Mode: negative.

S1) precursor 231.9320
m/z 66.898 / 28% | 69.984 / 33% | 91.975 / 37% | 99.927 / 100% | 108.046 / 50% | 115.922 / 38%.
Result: Reads as inorganic or metal-containing ion. RT = 522 s Collision energy 53.

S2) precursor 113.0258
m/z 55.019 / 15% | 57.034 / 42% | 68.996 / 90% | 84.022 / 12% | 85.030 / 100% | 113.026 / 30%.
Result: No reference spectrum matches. Formula: undetermined. The spectrum may be mixed. RT = 516 s Collision energy 53.

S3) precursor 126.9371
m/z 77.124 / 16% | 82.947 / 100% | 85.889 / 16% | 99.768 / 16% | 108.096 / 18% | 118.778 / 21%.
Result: Reads as inorganic or metal-containing ion. This scan alone may not settle the call. RT = 516 s Collision energy 53.

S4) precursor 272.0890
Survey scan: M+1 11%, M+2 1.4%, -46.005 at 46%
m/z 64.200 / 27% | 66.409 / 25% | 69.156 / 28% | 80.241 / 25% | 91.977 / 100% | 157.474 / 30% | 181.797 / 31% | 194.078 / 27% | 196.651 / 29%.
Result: Best ion formula, uncertain: C10H14N3O6-. Another ion of the same compound would help confirm this. Some main peaks are unassigned, so the spectrum may be mixed. RT = 528 s Collision energy 53.

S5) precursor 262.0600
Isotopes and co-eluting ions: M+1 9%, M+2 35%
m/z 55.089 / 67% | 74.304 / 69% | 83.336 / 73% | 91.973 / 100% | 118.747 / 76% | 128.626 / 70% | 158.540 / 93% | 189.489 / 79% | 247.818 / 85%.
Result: Best ion formula, uncertain: C9H13ClN3O4-. Another ion of the same compound would help confirm this. Some main peaks are unassigned, so the spectrum may be mixed. RT = 525 s Collision energy 53.

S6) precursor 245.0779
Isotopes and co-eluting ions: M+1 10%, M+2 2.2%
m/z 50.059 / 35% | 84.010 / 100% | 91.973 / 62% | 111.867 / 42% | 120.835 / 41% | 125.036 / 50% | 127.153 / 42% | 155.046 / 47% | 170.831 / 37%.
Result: Best ion formula, uncertain: C9H13N2O6-. This scan alone may not settle the call. Some main peaks are unassigned, so the spectrum may be mixed. RT = 529 s Collision energy 53.

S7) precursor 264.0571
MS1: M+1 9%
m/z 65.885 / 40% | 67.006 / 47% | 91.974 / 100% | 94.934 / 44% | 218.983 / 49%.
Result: Reads as inorganic or metal-containing ion. RT = 526 s Collision energy 53.

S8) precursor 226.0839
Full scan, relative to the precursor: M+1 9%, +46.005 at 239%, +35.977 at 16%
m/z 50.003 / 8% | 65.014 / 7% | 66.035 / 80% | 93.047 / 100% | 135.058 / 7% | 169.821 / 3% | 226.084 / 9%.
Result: [M-H]- of C9H13N3O4, probably Deoxycytidine, N=c1ccn(C2CC(O)C(CO)O2)c(O)n1. Likely class: Pyrimidine nucleosides. RT = 522 s Collision energy 53.
Structure candidates for C9H13N3O4 [M-H]-, most likely first: 89% Deoxycytidine, N=c1ccn(C2CC(O)C(CO)O2)c(O)n1 | 11% not listed

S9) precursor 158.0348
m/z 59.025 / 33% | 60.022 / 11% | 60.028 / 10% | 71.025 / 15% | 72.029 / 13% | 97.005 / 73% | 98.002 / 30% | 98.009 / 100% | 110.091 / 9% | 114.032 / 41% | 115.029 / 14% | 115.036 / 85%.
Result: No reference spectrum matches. Formula: undetermined. The spectrum may be mixed. RT = 519 s Collision energy 53.

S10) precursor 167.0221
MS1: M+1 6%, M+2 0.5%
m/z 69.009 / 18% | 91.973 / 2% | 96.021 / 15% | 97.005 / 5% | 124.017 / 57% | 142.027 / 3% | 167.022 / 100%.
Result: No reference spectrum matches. Formula: undetermined. Losses from the precursor: HNCO to 124.017. RT = 532 s Collision energy 53.

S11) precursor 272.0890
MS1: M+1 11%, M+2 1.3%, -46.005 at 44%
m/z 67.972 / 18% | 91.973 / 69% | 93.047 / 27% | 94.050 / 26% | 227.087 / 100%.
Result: Best ion formula, uncertain: C10H14N3O6-. This scan alone may not settle the call. Some main peaks are unassigned, so the spectrum may be mixed. RT = 525 s Collision energy 53.

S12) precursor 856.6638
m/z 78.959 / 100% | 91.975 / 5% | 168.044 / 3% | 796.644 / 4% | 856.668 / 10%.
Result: Probably SM 42:3;O2, C47H91N2O6P, as [M+HCOO]-. What was isolated is the M+1 isotope of that ion. RT = 532 s Collision energy 53.

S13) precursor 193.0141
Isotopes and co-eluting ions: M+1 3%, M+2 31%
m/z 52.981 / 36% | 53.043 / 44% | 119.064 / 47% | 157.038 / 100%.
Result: Best ion formula, uncertain: C9H5O5-. Some main peaks are unassigned, so the spectrum may be mixed. RT = 519 s Collision energy 53.

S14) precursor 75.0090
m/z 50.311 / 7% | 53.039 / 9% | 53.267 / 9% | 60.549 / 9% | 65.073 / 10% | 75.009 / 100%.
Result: The ion is C2H3O3-. This scan alone may not settle the call. RT = 516 s Collision energy 53.

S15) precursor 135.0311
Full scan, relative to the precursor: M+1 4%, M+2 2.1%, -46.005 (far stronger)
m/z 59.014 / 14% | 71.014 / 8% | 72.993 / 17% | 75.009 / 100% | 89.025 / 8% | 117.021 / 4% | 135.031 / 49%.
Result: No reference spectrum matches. Formula: undetermined. RT = 532 s Collision energy 53.

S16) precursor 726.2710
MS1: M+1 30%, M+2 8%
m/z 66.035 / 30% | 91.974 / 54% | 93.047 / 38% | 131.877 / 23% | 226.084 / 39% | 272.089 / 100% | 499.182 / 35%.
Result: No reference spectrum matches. Formula: undetermined. RT = 525 s Collision energy 53.

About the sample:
Sample origin: Rattus norvegicus
Mass spectrometer: Thermo Q Exactive Orbitrap
Study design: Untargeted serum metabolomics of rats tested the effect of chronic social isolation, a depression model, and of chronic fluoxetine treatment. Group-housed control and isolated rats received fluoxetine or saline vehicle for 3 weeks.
Sample metadata: time: 3 weeks treatment; treatment: vehicle (saline); health: chronic social isolation (depression model); material: serum; chromatography: HILIC; SeQuant ZIC-HILIC (150 x 2.1mm,5um)
Title: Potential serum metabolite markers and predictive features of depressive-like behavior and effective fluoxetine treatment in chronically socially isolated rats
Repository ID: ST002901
